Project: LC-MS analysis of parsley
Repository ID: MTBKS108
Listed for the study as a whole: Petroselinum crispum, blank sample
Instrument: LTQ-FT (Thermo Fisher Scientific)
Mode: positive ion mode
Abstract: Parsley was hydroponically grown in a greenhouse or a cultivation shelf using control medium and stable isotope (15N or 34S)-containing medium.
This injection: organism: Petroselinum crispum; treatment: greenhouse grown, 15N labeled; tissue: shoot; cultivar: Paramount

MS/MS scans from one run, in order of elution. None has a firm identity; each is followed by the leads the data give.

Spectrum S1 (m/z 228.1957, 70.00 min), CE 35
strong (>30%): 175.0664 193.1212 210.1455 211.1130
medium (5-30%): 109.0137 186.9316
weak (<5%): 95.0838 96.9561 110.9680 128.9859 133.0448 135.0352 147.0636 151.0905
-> Tentative composition C13H26NO2+. This scan alone may not settle the call. Much of the strong signal is not assigned to this ion.

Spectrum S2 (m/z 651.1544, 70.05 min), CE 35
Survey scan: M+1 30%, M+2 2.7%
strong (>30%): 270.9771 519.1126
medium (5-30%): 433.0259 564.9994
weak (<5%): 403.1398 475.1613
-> Mass differences fit C5H8O4 to 519.1126. Formula candidates: C29H31O17+ 0.90. Top candidate: [M+H]+ of C29H30O17. Under C29H31O17+: main product ions: 519.1126 C24H23O13+, 475.1613 C24H27O10+, 433.0259 C15H13O15+, 270.9771 C2H7O15+.

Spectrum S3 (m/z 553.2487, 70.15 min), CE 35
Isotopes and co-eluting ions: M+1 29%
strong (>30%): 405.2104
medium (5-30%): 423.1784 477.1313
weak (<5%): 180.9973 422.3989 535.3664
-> Formula candidates: C28H43O7P2+ 0.32.

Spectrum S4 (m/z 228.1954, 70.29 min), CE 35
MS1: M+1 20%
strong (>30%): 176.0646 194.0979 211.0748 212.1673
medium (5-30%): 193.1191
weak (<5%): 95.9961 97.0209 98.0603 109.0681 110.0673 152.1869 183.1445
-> Tentative composition C13H26NO2+. Much of the strong signal is not assigned to this ion.

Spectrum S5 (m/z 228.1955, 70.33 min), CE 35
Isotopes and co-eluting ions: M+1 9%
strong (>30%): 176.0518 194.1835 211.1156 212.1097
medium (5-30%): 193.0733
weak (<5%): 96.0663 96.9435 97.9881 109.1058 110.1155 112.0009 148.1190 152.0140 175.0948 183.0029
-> Tentative composition C13H26NO2+. Much of the strong signal is not assigned to this ion.

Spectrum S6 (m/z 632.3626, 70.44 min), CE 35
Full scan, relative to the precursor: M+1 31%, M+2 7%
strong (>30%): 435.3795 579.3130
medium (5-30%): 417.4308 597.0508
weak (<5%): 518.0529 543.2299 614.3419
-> No confident match or formula.

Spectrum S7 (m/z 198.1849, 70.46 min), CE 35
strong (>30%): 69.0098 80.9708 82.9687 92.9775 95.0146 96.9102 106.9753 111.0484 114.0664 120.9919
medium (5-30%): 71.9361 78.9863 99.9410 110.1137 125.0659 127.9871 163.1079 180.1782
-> Unassigned.

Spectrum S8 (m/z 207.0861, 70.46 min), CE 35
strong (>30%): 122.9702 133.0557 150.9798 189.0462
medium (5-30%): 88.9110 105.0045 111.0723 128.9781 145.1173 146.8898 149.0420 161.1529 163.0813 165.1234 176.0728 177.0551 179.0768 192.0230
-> Unknown. The spectrum may be mixed.

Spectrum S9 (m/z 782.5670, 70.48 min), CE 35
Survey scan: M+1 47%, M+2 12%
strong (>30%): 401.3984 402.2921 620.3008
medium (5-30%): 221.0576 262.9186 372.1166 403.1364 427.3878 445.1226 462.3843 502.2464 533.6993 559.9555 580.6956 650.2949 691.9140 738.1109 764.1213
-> Tentative composition C44H81NO8P+. This scan alone may not settle the call. Much of the strong signal is not assigned to this ion.

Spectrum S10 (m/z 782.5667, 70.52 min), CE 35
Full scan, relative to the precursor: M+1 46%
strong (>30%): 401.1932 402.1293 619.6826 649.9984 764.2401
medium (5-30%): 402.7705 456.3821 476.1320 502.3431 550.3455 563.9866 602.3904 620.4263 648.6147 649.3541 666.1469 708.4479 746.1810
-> Tentative composition C44H81NO8P+. This scan alone may not settle the call. Much of the strong signal is not assigned to this ion.

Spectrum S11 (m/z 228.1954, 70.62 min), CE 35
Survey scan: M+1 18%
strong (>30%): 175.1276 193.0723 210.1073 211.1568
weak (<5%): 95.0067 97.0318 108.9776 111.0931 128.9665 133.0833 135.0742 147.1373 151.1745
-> Tentative composition C13H26NO2+. Much of the strong signal is not assigned to this ion.

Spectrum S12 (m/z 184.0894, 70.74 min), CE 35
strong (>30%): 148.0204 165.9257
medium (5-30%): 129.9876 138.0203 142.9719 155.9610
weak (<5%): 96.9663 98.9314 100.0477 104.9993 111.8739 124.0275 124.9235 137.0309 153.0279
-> Tentative composition C6H15O6+. The selected precursor is its M+1 isotope peak. The spectrum may be mixed.

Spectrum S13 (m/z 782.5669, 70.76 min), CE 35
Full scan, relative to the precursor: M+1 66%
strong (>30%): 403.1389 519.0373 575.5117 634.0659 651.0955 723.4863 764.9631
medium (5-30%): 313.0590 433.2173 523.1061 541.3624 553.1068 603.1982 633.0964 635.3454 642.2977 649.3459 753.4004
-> Tentative composition C44H81NO8P+. This scan alone may not settle the call. Much of the strong signal is not assigned to this ion.

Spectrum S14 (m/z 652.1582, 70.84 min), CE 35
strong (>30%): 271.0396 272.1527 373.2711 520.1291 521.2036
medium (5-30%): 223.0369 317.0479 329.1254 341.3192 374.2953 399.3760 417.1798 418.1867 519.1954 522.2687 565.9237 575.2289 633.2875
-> Tentative composition C29H31O17+. The selected precursor is its M+1 isotope peak.

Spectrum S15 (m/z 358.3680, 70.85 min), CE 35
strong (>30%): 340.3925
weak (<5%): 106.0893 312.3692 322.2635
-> Tentative composition C22H48NO2+. Much of the strong signal is not assigned to this ion.

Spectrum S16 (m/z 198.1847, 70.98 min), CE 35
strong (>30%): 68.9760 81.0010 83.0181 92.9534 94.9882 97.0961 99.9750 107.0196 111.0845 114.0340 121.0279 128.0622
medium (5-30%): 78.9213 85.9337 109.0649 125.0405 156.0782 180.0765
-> Unassigned.

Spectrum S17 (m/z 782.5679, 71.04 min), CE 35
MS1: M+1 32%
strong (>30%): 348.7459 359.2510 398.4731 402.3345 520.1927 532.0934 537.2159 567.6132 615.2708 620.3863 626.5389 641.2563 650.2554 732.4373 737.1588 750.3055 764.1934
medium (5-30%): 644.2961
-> Tentative composition C44H81NO8P+. Much of the strong signal is not assigned to this ion.

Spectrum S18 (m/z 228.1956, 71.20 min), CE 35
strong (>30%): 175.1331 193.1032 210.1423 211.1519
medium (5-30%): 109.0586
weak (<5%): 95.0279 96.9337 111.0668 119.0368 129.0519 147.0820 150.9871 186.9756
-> Tentative composition C13H26NO2+. Much of the strong signal is not assigned to this ion.

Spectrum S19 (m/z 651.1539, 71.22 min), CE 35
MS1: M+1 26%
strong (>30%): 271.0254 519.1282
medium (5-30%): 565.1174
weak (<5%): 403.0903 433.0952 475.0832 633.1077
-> Formula candidates: C23H32N4O16P+ 0.28.

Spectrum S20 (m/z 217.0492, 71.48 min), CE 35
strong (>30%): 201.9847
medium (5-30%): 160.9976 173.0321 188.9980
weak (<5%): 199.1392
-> Tentative composition C12H9O4+. This scan alone may not settle the call. Much of the strong signal is not assigned to this ion.

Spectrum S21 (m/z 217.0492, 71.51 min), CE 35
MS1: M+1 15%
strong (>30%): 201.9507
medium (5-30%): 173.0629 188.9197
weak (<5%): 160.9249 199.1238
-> Tentative composition C12H9O4+. This scan alone may not settle the call. Much of the strong signal is not assigned to this ion.

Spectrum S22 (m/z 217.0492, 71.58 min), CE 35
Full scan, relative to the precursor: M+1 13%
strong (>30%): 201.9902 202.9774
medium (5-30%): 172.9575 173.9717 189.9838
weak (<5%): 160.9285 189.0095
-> Tentative composition C12H9O4+. This scan alone may not settle the call. Much of the strong signal is not assigned to this ion.

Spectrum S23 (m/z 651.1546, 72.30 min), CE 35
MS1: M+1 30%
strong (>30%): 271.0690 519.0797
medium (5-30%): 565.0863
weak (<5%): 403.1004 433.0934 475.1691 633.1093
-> Formula candidates: C23H32N4O16P+ 0.12.

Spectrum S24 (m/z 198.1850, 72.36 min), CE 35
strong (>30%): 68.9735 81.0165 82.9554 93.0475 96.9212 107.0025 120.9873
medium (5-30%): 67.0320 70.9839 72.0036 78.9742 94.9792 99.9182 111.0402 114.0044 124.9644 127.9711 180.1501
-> Tentative composition C12H24NO+. Much of the strong signal is not assigned to this ion. The spectrum may be mixed.

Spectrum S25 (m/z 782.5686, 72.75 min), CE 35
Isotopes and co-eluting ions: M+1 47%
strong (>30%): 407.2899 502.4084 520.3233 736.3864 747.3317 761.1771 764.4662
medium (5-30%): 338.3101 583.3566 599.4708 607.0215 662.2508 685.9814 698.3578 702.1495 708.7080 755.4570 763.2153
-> Tentative composition C44H81NO8P+. Much of the strong signal is not assigned to this ion.
